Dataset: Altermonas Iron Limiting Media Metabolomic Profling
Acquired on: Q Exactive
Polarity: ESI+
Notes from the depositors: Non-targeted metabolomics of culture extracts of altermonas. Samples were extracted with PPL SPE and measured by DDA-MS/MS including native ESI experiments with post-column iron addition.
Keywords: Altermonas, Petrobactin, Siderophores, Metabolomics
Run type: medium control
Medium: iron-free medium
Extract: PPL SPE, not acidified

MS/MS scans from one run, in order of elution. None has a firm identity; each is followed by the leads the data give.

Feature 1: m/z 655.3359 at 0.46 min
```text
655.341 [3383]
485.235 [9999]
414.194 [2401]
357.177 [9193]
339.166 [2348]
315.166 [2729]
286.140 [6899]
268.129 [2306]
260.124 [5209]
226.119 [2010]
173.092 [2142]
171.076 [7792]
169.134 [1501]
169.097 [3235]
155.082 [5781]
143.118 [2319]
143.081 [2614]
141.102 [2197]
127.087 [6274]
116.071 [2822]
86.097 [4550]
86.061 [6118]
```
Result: By mass alone: 173.092 C7H13N2O3+, 171.076 C7H11N2O3+, 169.134 C9H17N2O+, 169.097 C8H13N2O2+, 155.082 C7H11N2O2+, 143.118 C7H15N2O+, 143.081 C6H11N2O2+, 127.087 C6H11N2O+, 116.071 C5H10NO2+, 86.097 C5H12N+, 86.061 C4H8NO+. Commonly read as 86.097 (leucine or isoleucine immonium), though other structures fit.

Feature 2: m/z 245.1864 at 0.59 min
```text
245.186 [652] C12H25N2O3+ precursor
221.982 [1758]
220.981 [290]
217.133 [207]
203.972 [305]
199.180 [246]
193.987 [213]
172.112 [105]
154.074 [232]
132.102 [470] C6H14NO2+ (C6H11NO lost)
120.081 [627] C8H10N+ (C4H15NO3 lost)
86.097 [9999] C5H12N+ (C7H13NO3 lost)
```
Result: [M+H]+ of C12H24N2O3; a weak lead is H-Leu-Ile-OH, CCC(C)C(NC(=O)C(N)CC(C)C)C(=O)O or something close to it. Class: Carboxylic acids and derivatives. (p = 0.50).
Candidates for C12H24N2O3 [M+H]+, with the chance of each: Isoleucylisoleucine, CCC(C)C(N)C(=O)NC(C(=O)O)C(C)CC, p=6%; Leucylleucine, CC(C)CC(N)C(=O)NC(CC(C)C)C(=O)O, p=5%; H-Leu-Ile-OH, CCC(C)C(NC(=O)C(N)CC(C)C)C(=O)O, p=5%; H-Ile-Leu-OH, CCC(C)C(N)C(=O)NC(CC(C)C)C(=O)O, p=4%; none of these, p=80%

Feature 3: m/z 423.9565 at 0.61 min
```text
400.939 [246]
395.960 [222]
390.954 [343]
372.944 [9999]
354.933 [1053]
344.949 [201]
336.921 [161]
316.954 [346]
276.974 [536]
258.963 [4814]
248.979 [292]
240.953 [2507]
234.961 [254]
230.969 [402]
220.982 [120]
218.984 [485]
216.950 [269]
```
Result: Reads as inorganic or metal-containing ion. (p = 0.80)

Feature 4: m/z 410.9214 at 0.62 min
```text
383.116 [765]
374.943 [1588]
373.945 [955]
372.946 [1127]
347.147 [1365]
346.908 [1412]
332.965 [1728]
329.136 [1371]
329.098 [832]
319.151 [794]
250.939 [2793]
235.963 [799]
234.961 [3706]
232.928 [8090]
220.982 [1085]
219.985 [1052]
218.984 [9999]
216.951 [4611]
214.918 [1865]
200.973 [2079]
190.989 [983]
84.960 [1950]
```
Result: Reads as inorganic or metal-containing ion. (p = 0.65)

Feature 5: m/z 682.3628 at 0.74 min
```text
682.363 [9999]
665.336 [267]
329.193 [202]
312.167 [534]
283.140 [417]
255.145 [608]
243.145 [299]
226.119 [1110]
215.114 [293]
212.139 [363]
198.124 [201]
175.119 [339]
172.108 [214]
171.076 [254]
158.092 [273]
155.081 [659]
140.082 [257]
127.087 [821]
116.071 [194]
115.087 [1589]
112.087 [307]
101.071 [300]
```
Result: Losses from the precursor: NH3 to 665.336. By mass alone: 172.108 C7H14N3O2+, 171.076 C7H11N2O3+, 158.092 C6H12N3O2+, 155.081 C7H11N2O2+, 140.082 C6H10N3O+, 127.087 C6H11N2O+, 116.071 C5H10NO2+, 115.087 C5H11N2O+, 101.071 C4H9N2O+.

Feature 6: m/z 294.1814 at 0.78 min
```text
294.182 [2524] C15H24N3O3+ precursor
277.155 [920] C15H21N2O3+ (NH3 lost)
276.171 [264]
260.128 [100]
259.144 [136]
231.149 [144]
166.086 [118]
147.113 [1863] C6H15N2O2+ (C9H9NO lost)
130.086 [1182] C6H12NO2+ (C9H12N2O lost)
129.102 [3596] C6H13N2O+ (C9H11NO2 lost)
120.081 [1483] C8H10N+ (C7H14N2O3 lost)
101.108 [580] C5H13N2+ (C10H11NO3 lost)
84.081 [9999] C5H10N+
```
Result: [M+H]+ of C15H23N3O3; a weak lead is Lysylphenylalanine, NCCCCC(N)C(=O)NC(Cc1ccccc1)C(=O)O or something close to it. Class: Carboxylic acids and derivatives. (p = 0.59).
Candidates for C15H23N3O3 [M+H]+, with the chance of each: Lysylphenylalanine, NCCCCC(N)C(=O)NC(Cc1ccccc1)C(=O)O, p=59%; phenylalanyllysine, NCCCCC(NC(=O)C(N)Cc1ccccc1)C(=O)O, p=6%; none of these, p=35%

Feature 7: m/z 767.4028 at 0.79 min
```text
767.403 [9999] C33H55N10O11+ precursor
639.346 [2856]
469.277 [1141]
396.188 [908]
339.166 [601]
311.171 [730]
301.187 [2435] C13H25N4O4+
268.129 [975] C12H18N3O4+
244.166 [1246] C11H22N3O3+
226.155 [894] C11H20N3O2+
226.119 [960] C10H16N3O3+
171.076 [3396] C7H11N2O3+
169.097 [903] C8H13N2O2+
155.081 [1745] C7H11N2O2+
147.113 [770] C6H15N2O2+
143.081 [775] C6H11N2O2+
141.102 [593] C7H13N2O+
129.102 [1122] C6H13N2O+
127.087 [1994] C6H11N2O+
115.087 [468] C5H11N2O+
86.061 [2181] C4H8NO+
84.081 [835] C5H10N+
```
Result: Ion formula probably C33H55N10O11+. (p = 0.57)

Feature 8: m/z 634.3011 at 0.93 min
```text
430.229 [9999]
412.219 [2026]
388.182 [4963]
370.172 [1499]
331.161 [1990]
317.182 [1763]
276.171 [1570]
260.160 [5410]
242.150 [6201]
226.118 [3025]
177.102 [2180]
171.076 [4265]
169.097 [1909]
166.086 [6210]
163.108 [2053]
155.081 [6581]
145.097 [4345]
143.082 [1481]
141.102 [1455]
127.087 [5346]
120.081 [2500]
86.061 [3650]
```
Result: By mass alone: 171.076 C7H11N2O3+, 163.108 C6H15N2O3+, 145.097 C6H13N2O2+, 143.082 C6H11N2O2+, 141.102 C7H13N2O+, 127.087 C6H11N2O+, 120.081 C8H10N+, 86.061 C4H8NO+. Commonly read as 120.081 (phenylalanine immonium), though other structures fit.

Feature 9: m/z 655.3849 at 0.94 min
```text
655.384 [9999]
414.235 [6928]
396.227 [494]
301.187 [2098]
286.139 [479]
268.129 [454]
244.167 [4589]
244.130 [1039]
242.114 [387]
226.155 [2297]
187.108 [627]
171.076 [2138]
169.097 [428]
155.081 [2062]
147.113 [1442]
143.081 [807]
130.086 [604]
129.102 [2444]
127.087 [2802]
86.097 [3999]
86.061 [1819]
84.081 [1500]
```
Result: By mass alone: 171.076 C7H11N2O3+, 155.081 C7H11N2O2+, 147.113 C6H15N2O2+, 143.081 C6H11N2O2+, 130.086 C6H12NO2+, 129.102 C6H13N2O+, 127.087 C6H11N2O+, 86.097 C5H12N+, 86.061 C4H8NO+, 84.081 C5H10N+. Commonly read as 86.097 (leucine or isoleucine immonium), 84.081 (lysine or pipecolate immonium), though other structures fit.

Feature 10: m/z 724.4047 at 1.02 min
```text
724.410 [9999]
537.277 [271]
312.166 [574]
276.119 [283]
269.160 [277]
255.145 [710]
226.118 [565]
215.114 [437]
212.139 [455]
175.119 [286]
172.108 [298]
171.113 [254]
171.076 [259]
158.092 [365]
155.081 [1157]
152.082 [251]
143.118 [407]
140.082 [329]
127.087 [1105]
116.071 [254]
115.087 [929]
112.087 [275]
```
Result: By mass alone: 172.108 C7H14N3O2+, 171.113 C8H15N2O2+, 171.076 C7H11N2O3+, 158.092 C6H12N3O2+, 155.081 C7H11N2O2+, 152.082 C7H10N3O+, 143.118 C7H15N2O+, 140.082 C6H10N3O+, 127.087 C6H11N2O+, 116.071 C5H10NO2+, 115.087 C5H11N2O+.

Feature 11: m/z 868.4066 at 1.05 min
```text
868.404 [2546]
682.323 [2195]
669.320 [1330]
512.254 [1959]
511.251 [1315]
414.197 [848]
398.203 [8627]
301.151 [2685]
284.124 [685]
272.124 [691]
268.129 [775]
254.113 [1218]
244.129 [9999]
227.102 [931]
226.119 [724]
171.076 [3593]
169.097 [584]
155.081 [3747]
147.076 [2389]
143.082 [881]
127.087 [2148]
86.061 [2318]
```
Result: By mass alone: 171.076 C7H11N2O3+, 155.081 C7H11N2O2+, 147.076 C5H11N2O3+, 143.082 C6H11N2O2+, 127.087 C6H11N2O+, 86.061 C4H8NO+.

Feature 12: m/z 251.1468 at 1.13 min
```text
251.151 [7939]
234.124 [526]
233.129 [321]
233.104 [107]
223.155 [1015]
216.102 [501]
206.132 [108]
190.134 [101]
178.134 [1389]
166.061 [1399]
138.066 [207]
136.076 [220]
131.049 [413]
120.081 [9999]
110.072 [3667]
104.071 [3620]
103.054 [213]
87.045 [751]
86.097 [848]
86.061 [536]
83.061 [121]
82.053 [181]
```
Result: By mass alone: 104.071 C4H10NO2+, 86.097 C5H12N+, 86.061 C4H8NO+.

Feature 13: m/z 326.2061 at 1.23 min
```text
326.208 [6005] C16H28N3O4+ precursor
308.209 [109]
270.156 [125]
267.169 [107]
229.155 [9999] C11H21N2O3+ (C5H7NO lost)
227.139 [151]
213.123 [1905] C10H17N2O3+ (C6H11NO lost)
211.144 [1770] C11H19N2O2+ (C5H9NO2 lost)
197.129 [111]
195.113 [620] C10H15N2O2+ (C6H13NO2 lost)
183.149 [3571] C10H19N2O+ (C6H9NO3 lost)
181.133 [165]
169.134 [111]
167.118 [373]
152.107 [167]
132.102 [136]
126.055 [932] C6H8NO2+
116.071 [1047] C5H10NO2+
98.060 [938] C5H8NO+
86.097 [884] C5H12N+
84.081 [276]
```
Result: [M+H]+ of C16H27N3O4; a weak lead is Pro-Pro-Ile, CCC(C)C(NC(=O)C1CCCN1C(=O)C1CCCN1)C(=O)O or something close to it. Class: Polypeptides. (p = 0.51).
Candidates for C16H27N3O4 [M+H]+, with the chance of each: Pro-Ile-Pro, CCC(C)C(NC(=O)C1CCCN1)C(=O)N1CCCC1C(=O)O, p=20%; Pro-Pro-Ile, CCC(C)C(NC(=O)C1CCCN1C(=O)C1CCCN1)C(=O)O, p=11%; Pro-Leu-Pro, CC(C)CC(NC(=O)C1CCCN1)C(=O)N1CCCC1C(=O)O, p=8%; Pro-Pro-Leu, CC(C)CC(NC(=O)C1CCCN1C(=O)C1CCCN1)C(=O)O, p=5%; none of these, p=56%

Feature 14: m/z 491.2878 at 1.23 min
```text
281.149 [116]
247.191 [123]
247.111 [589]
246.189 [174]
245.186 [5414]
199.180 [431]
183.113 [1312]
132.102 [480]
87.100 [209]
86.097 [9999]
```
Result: By mass alone: 86.097 C5H12N+. Commonly read as 86.097 (leucine or isoleucine immonium), though other structures fit. Candidate ion formulas, none certain: C23H44N2O7P+ 0.24.

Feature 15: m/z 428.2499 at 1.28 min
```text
428.252 [1781] C19H34N5O6+ precursor
353.218 [1698] C17H29N4O4+ (C2H5NO2 lost)
329.182 [1926] C14H25N4O5+ (C5H9NO lost)
325.223 [2995] C16H29N4O3+ (C3H5NO3 lost)
313.187 [1125] C14H25N4O4+ (C5H9NO2 lost)
272.160 [8915] C12H22N3O4+ (C7H12N2O2 lost)
256.166 [1066] C12H22N3O3+ (C7H12N2O3 lost)
254.150 [3222] C12H20N3O3+ (C7H14N2O3 lost)
226.155 [1466] C11H20N3O2+
211.144 [1101] C11H19N2O2+
197.128 [3950] C10H17N2O2+
175.107 [798] C7H15N2O3+
173.092 [8329] C7H13N2O3+
171.076 [963] C7H11N2O3+
169.133 [9999] C9H17N2O+
157.097 [3088] C7H13N2O2+
155.081 [4340] C7H11N2O2+
129.102 [3598] C6H13N2O+
127.087 [2722] C6H11N2O+
116.071 [6679] C5H10NO2+
86.097 [886] C5H12N+
86.061 [1068] C4H8NO+
```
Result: Ion C19H34N5O6+, likely [M+H]+ of C19H33N5O6; structure open. Class: Polypeptides. (p = 0.90).
Candidates for C19H33N5O6 [M+H]+, with the chance of each: CC(C)C(NC(=O)CN)C(=O)NC(C(=O)NCC(=O)N1CCCC1C(=O)O)C(C)C (in silico), p=13%; CC(C)C(N)C(=O)NCC(=O)NC(C(=O)NCC(=O)N1CCCC1C(=O)O)C(C)C (in silico), p=8%; none of these, p=79%

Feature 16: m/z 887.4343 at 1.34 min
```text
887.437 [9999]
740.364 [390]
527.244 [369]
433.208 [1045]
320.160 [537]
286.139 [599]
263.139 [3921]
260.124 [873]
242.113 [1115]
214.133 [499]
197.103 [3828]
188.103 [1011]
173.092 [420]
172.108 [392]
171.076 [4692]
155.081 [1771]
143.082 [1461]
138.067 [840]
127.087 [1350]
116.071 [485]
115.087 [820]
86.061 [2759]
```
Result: By mass alone: 173.092 C7H13N2O3+, 172.108 C7H14N3O2+, 171.076 C7H11N2O3+, 143.082 C6H11N2O2+, 127.087 C6H11N2O+, 116.071 C5H10NO2+, 115.087 C5H11N2O+, 86.061 C4H8NO+.

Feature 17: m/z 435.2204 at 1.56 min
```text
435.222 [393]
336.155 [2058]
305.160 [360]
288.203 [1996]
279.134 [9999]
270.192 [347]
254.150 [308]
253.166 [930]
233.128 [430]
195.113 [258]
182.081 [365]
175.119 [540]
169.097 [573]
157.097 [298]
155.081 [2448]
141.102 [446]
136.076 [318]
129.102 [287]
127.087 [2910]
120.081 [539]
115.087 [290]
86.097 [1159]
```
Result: By mass alone: 155.081 C7H11N2O2+, 127.087 C6H11N2O+, 120.081 C8H10N+, 86.097 C5H12N+. Candidate ion formulas, none certain: C16H31N6O8+ 0.21.

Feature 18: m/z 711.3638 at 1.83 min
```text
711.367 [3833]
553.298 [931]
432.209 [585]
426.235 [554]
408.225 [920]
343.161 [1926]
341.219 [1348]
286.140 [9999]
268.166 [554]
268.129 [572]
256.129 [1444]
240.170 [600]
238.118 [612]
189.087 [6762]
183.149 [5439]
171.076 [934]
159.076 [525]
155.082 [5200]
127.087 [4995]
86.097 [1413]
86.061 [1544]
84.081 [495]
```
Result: By mass alone: 171.076 C7H11N2O3+, 159.076 C6H11N2O3+, 155.082 C7H11N2O2+, 127.087 C6H11N2O+, 86.097 C5H12N+, 86.061 C4H8NO+.

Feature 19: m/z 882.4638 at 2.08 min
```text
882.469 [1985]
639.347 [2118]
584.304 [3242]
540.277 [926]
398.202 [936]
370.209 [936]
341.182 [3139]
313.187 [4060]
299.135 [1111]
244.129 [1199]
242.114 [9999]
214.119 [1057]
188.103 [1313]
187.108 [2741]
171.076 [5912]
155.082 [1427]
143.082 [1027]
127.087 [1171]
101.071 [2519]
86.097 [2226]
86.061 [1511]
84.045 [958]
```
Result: By mass alone: 171.076 C7H11N2O3+, 155.082 C7H11N2O2+, 143.082 C6H11N2O2+, 127.087 C6H11N2O+, 101.071 C4H9N2O+, 86.097 C5H12N+, 86.061 C4H8NO+, 84.045 C4H6NO+. Commonly read as 86.097 (leucine or isoleucine immonium), though other structures fit.

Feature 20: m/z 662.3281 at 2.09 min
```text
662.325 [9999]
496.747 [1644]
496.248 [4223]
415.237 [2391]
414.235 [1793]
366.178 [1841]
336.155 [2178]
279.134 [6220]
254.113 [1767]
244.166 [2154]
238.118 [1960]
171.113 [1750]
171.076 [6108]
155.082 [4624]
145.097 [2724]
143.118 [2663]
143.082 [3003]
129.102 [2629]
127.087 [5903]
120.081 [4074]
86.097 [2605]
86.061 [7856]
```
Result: By mass alone: 171.113 C8H15N2O2+, 171.076 C7H11N2O3+, 155.082 C7H11N2O2+, 145.097 C6H13N2O2+, 143.118 C7H15N2O+, 143.082 C6H11N2O2+, 129.102 C6H13N2O+, 127.087 C6H11N2O+, 120.081 C8H10N+, 86.097 C5H12N+, 86.061 C4H8NO+. Commonly read as 120.081 (phenylalanine immonium), 86.097 (leucine or isoleucine immonium), though other structures fit. Candidate ion formulas, none certain: C33H48N3O11+ 0.12.

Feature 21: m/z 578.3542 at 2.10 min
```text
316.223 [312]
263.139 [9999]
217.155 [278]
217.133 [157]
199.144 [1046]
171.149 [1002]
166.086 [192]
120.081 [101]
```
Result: Unknown.

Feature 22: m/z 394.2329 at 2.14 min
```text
295.165 [150]
281.150 [528] C14H21N2O4+ (C6H11NO lost)
263.114 [212]
235.119 [169]
213.160 [3381] C11H21N2O2+ (C9H11NO3 lost)
185.165 [9296] C10H21N2O+
182.081 [910] C9H12NO3+
165.055 [448] C9H9O3+
156.077 [161]
136.076 [568] C8H10NO+
129.102 [117]
126.055 [125]
120.081 [214]
110.072 [430] C5H8N3+
98.061 [132]
86.097 [9999] C5H12N+
84.081 [147]
```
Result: [M+H]+ of C20H31N3O5; a weak lead is Leu-Val-Tyr, CC(C)CC(N)C(=O)NC(C(=O)NC(Cc1ccc(O)cc1)C(=O)O)C(C)C or something close to it. Class: Polypeptides. (p = 0.52).
Candidates for C20H31N3O5 [M+H]+, with the chance of each: Leu-Val-Tyr, CC(C)CC(N)C(=O)NC(C(=O)NC(Cc1ccc(O)cc1)C(=O)O)C(C)C, p=41%; Ile-Val-Tyr, CCC(C)C(N)C(=O)NC(C(=O)NC(Cc1ccc(O)cc1)C(=O)O)C(C)C, p=12%; none of these, p=47%
